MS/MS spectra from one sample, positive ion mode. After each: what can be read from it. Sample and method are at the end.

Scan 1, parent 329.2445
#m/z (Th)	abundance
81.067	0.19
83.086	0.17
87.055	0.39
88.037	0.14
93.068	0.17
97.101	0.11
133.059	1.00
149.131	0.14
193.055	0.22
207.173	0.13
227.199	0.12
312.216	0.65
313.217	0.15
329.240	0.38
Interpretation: Best ion formula, uncertain: C17H33N2O4+. RT 310 s.

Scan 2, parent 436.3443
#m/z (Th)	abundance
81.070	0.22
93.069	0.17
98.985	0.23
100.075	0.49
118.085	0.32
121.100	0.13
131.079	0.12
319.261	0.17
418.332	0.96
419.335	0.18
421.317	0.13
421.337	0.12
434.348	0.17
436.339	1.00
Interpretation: Low-mass fragments fit 93.069 C7H9+, 81.070 C6H9+. RT 404 s.

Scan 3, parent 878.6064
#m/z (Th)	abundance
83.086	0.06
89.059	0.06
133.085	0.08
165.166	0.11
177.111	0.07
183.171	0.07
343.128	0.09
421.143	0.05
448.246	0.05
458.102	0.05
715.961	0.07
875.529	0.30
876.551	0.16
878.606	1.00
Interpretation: Best ion formula, uncertain: C42H88NO17+. This spectrum alone may not be enough to confirm it. RT 302 s.

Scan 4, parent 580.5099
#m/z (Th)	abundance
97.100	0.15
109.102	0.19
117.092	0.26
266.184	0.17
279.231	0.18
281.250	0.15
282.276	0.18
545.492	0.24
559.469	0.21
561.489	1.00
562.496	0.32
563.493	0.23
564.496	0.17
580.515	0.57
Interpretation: Ranked ion formulas (unconfirmed): C39H66NO2+ 0.48. RT 541 s.

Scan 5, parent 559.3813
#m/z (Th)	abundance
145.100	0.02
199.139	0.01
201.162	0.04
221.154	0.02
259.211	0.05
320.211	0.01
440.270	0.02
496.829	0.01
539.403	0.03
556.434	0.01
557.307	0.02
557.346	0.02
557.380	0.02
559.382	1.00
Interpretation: No annotation. RT 331 s.

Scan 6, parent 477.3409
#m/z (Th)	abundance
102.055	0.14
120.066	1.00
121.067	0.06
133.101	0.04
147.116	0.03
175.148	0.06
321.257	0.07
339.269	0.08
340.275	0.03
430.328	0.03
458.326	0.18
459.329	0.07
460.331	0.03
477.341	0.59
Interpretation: Low-mass fragments fit 120.066 C4H10NO3+, 102.055 C4H8NO2+. RT 328 s.

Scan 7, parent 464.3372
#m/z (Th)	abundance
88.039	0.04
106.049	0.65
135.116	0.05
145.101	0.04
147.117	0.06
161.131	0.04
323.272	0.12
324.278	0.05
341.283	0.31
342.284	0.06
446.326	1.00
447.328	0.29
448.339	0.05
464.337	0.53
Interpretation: [M+H]+ of C27H45NO5; best candidate, uncertain: serinolithocholic acid, CC(CCC(=O)NC(CO)C(=O)O)C1CCC2C3CCC4CC(O)CCC4(C)C3CCC12C. Class: Steroids and steroid derivatives. Confidence 0.63. RT 300 s.
Chance of each structure for C27H45NO5 [M+H]+: 63% serinolithocholic acid, CC(CCC(=O)NC(CO)C(=O)O)C1CCC2C3CCC4CC(O)CCC4(C)C3CCC12C; 37% none of these
Assigned peaks: 106.049: C3H8NO3+; 135.116: C10H15+; 147.117: C11H15+; 323.272: C24H35+; 341.283: C24H37O+; 446.326: C27H44NO4+; 464.337: precursor

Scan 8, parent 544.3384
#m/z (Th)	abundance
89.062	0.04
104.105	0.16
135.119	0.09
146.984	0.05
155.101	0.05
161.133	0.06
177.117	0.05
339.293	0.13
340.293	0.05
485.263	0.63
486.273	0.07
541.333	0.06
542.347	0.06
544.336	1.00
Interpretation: A weak lead: LPC 18:1, C26H52NO7P, [M+Na]+. Confidence 0.58. RT 360 s.
Assigned peaks: 146.984: C4H4O4P+; 485.263: C23H43NaO7P+; 544.336: precursor

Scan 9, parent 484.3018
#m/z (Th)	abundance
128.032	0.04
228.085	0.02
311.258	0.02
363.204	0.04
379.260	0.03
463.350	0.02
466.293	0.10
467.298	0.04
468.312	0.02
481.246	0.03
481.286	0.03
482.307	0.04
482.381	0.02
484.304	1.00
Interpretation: The ion is C27H43NNaO5+. This ion alone may not settle the call. RT 316 s.

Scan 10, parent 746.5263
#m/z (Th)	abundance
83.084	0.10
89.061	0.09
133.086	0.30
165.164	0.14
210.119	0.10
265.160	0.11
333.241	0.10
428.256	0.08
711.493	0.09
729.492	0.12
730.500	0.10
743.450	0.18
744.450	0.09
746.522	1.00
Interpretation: Best ion formula, uncertain: C36H76NO14+. This ion alone may not settle the call. RT 300 s.

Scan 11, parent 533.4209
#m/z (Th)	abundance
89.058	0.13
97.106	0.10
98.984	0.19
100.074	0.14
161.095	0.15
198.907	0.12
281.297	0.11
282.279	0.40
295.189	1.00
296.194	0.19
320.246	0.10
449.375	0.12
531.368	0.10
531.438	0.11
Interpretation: No annotation. RT 541 s.

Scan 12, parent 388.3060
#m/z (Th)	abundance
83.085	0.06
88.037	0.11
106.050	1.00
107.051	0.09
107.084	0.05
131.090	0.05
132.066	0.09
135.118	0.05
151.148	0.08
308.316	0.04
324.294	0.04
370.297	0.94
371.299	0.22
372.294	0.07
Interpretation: C21H42NO5+; most likely C21H41NO5 as [M+H]+. No structure assigned. RT 333 s.

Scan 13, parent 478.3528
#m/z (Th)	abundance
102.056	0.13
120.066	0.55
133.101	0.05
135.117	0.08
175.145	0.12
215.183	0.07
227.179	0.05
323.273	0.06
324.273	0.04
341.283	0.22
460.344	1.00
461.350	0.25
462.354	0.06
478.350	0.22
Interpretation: The ion is C28H48NO5+. RT 324 s.

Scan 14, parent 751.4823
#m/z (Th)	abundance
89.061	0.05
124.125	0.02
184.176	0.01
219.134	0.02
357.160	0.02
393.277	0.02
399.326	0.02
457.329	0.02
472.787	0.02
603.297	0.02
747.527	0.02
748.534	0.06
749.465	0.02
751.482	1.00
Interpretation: Best ion formula, uncertain: C36H72NaO14+. This ion alone may not settle the call. RT 300 s.

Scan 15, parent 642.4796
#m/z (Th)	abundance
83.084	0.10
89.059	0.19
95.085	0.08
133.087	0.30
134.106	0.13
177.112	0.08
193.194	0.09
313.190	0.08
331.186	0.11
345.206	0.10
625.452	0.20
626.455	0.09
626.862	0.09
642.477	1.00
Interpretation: Mass differences fit NH3 to 625.452. Low-mass fragments fit 95.085 C7H11+. RT 332 s.

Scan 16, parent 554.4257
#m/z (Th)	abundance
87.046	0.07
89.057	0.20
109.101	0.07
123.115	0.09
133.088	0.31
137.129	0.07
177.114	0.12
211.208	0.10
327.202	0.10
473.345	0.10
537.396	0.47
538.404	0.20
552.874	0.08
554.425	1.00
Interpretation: Low-mass fragments fit 109.101 C8H13+. RT 332 s.

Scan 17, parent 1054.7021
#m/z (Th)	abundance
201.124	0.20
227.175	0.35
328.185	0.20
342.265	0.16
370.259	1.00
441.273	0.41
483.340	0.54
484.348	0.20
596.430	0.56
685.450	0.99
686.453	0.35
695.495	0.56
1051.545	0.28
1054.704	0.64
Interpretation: [M+H]+ of C53H95N7O14; a weak lead is CCC(C)CCCCCCCCC(O)CC(=O)NC(CCC(=O)O)C(=O)NC(CC(C)C)C(=O)NC(CC(C)C)C(=O)NC(C(=O)NC(CC(=O)O)C(=O)NC(CC(C)C)C(=O)NC(CC(C)C)C(=O)O)C(C)C or something close to it. Confidence 0.52. RT 418 s.
Chance of each structure for C53H95N7O14 [M+H]+: 10% Gageostatin B, CCC(C)CC(C)CCCCCC(O)CC(=O)NC(CCC(=O)O)C(=O)NC(CC(C)C)C(=O)NC(CC(C)C)C(=O)NC(C(=O)NC(CC(=O)O)C(=O)NC(CC(C)C)C(=O)NC(CC(C)C)C(=O)O)C(C)C; 9% CCC(C)CCCCCCCCC(O)CC(=O)NC(CCC(=O)O)C(=O)NC(CC(C)C)C(=O)NC(CC(C)C)C(=O)NC(C(=O)NC(CC(=O)O)C(=O)NC(CC(C)C)C(=O)NC(CC(C)C)C(=O)O)C(C)C; 8% CC(C)CCCCCCCCCC(O)CC(=O)NC(CCC(=O)O)C(=O)NC(CC(C)C)C(=O)NC(CC(C)C)C(=O)NC(C(=O)NC(CC(=O)O)C(=O)NC(CC(C)C)C(=O)NC(CC(C)C)C(=O)O)C(C)C; 73% none of these
Assigned peaks: 227.175: C12H23N2O2+; 328.185: C13H24N6O4+•; 342.265: C20H32N5+; 1054.704: precursor

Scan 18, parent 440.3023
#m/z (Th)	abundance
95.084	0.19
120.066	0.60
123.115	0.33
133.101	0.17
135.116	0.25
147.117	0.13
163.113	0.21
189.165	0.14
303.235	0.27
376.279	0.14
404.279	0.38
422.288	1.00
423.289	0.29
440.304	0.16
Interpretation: Low-mass fragments fit 147.117 C11H15+, 133.101 C10H13+. RT 312 s.

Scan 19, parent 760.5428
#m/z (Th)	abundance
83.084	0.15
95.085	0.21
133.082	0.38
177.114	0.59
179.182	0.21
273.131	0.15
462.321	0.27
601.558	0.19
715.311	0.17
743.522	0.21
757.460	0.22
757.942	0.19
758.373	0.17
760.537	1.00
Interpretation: Unknown. RT 317 s.

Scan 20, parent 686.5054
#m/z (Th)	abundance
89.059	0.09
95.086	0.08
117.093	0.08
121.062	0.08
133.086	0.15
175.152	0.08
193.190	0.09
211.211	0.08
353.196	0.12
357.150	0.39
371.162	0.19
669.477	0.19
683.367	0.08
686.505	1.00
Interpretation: Best ion formula, uncertain: C34H72NO12+. This spectrum alone may not be enough to confirm it. RT 333 s.

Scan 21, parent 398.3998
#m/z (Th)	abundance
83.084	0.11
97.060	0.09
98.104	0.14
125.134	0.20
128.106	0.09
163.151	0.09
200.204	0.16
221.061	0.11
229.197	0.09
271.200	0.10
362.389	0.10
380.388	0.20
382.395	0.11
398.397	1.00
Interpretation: Mass differences fit H2O to 380.388. RT 555 s.

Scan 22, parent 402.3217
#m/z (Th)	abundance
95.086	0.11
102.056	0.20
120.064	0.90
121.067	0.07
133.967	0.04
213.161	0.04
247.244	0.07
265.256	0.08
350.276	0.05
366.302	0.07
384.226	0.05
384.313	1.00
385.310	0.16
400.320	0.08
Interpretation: C22H44NO5+; most likely C22H43NO5 as [M+H]+. No structure assigned. A better scan would help confirm this. Confidence 0.76. RT 342 s.
Assigned peaks: 95.086: C7H11+; 102.056: C4H8NO2+; 120.064: C4H10NO3+

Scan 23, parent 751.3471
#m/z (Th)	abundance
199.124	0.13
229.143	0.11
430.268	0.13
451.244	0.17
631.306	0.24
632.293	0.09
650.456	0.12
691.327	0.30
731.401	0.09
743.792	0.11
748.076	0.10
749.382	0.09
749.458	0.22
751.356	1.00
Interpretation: Mass differences fit C2H4O2 to 691.327. RT 338 s.

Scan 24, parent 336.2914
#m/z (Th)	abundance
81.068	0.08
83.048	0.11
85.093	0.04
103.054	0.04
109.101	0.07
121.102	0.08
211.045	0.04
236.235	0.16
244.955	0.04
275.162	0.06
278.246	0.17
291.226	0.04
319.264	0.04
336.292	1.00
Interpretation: Mass differences fit NH3 to 319.264. Low-mass fragments fit 109.101 C8H13+, 103.054 C8H7+. RT 322 s.

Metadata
Source: Homo sapiens
Acquired on: maXis impact HD
Sample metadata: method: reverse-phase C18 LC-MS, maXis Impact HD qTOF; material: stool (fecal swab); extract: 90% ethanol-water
Dataset: American Gut Phase 1 - Metabolomics
Repository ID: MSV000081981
